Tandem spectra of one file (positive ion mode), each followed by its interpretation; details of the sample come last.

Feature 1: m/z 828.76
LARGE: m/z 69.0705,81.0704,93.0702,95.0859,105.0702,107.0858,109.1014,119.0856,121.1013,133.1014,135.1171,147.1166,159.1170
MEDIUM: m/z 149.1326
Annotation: Low-mass fragments fit 119.0856 C9H11+, 109.1014 C8H13+, 107.0858 C8H11+, 105.0702 C8H9+, 95.0859 C7H11+, 93.0702 C7H9+, 81.0704 C6H9+, 69.0705 C5H9+. RT = 9.2 min

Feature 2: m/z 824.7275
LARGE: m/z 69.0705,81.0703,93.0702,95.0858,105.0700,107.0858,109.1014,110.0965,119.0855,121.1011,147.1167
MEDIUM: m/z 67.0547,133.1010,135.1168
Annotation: Low-mass fragments fit 119.0855 C9H11+, 110.0965 C7H12N+, 109.1014 C8H13+, 107.0858 C8H11+, 105.0700 C8H9+, 95.0858 C7H11+, 93.0702 C7H9+, 81.0703 C6H9+, 69.0705 C5H9+, 67.0547 C5H7+. RT = 9.2 min

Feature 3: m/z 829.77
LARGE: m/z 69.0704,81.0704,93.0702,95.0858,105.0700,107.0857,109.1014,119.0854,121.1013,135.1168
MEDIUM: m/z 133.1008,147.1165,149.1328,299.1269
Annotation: Low-mass fragments fit 119.0854 C9H11+, 109.1014 C8H13+, 107.0857 C8H11+, 105.0700 C8H9+, 95.0858 C7H11+, 93.0702 C7H9+, 81.0704 C6H9+, 69.0704 C5H9+. RT = 9.2 min

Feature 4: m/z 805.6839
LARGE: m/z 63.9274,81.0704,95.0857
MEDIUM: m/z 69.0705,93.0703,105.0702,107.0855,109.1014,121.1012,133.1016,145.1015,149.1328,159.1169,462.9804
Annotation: Low-mass fragments fit 109.1014 C8H13+, 107.0855 C8H11+, 105.0702 C8H9+, 95.0857 C7H11+, 93.0703 C7H9+, 81.0704 C6H9+, 69.0705 C5H9+. RT = 9.3 min

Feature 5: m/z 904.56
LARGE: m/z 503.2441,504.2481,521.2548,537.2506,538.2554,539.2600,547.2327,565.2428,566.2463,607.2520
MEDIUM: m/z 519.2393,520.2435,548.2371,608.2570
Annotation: Not annotated. RT = 9.6 min

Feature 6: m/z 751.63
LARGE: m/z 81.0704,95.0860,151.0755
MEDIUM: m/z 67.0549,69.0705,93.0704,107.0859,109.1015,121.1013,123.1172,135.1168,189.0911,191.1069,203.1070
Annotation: Ion formula probably C53H81O2+. The selected precursor is its M+2 isotope peak. Estimated probability 0.54. RT = 9.8 min

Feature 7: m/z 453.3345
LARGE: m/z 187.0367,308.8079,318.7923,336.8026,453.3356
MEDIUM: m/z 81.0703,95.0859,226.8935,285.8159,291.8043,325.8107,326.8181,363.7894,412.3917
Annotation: Low-mass fragments fit 95.0859 C7H11+, 81.0703 C6H9+. RT = 10.4 min

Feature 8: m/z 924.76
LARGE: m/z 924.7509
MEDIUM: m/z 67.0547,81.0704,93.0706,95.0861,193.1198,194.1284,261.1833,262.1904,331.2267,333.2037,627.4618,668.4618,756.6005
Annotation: Low-mass fragments fit 95.0861 C7H11+, 93.0706 C7H9+, 81.0704 C6H9+, 67.0547 C5H7+. RT = 10.4 min

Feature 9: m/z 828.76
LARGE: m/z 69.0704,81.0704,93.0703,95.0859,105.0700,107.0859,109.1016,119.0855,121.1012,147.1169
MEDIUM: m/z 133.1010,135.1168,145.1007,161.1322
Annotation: Low-mass fragments fit 119.0855 C9H11+, 109.1016 C8H13+, 107.0859 C8H11+, 105.0700 C8H9+, 95.0859 C7H11+, 93.0703 C7H9+, 81.0704 C6H9+, 69.0704 C5H9+. RT = 10.4 min

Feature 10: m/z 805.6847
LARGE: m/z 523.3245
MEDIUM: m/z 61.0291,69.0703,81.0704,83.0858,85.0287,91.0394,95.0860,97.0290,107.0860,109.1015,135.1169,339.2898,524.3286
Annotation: Low-mass fragments fit 109.1015 C8H13+, 107.0860 C8H11+, 97.0290 C5H5O2+, 95.0860 C7H11+, 91.0394 C3H7O3+, 85.0287 C4H5O2+, 83.0858 C6H11+, 81.0704 C6H9+, 69.0703 C5H9+, 61.0291 C2H5O2+. RT = 10.6 min

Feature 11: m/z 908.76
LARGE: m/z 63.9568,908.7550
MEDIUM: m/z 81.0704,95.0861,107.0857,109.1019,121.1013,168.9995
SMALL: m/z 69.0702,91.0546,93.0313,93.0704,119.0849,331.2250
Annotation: Low-mass fragments fit 109.1019 C8H13+, 107.0857 C8H11+, 95.0861 C7H11+, 93.0704 C7H9+, 91.0546 C7H7+, 81.0704 C6H9+, 69.0702 C5H9+. RT = 10.6 min

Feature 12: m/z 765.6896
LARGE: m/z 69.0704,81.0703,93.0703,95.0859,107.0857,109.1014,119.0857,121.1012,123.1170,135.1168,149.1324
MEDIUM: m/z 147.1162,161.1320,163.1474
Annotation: Low-mass fragments fit 119.0857 C9H11+, 109.1014 C8H13+, 107.0857 C8H11+, 95.0859 C7H11+, 93.0703 C7H9+, 81.0703 C6H9+, 69.0704 C5H9+. RT = 10.7 min

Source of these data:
Organism: Euphorbiaceae
Instrument: Q-Exactive Plus
Preparation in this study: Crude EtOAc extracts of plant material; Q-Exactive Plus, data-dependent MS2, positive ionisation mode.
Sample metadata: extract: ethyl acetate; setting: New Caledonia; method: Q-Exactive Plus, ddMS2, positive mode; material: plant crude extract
Data set: New Caledonian Euphorbiaceae part1
Accession: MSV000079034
